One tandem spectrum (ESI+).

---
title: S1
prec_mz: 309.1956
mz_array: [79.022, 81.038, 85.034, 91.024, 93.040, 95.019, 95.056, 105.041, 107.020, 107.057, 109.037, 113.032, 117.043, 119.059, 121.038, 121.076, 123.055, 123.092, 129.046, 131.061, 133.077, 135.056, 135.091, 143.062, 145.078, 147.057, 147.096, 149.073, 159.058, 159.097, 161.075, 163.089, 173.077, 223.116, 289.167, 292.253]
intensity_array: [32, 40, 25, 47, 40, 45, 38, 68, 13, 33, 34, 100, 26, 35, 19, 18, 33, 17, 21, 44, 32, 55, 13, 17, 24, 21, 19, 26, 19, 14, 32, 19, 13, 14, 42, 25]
Low-mass fragments fit 135.091 C8H11N2+, 131.061 C8H7N2+, 121.076 C7H9N2+. No formula scored well. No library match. It comes off at 0.7 min.

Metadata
Sample origin: Moorena bouillonii
Acquired on: impact HD
Material: cyanobacterial biomass
Setting: Guam
Extract: dichloromethane-methanol (2:1)
Shrimp association: nonshrimp
Latitude and longitude as deposited: 13.45 N, 144.66 E
Study: Moorena bouillonii extracts
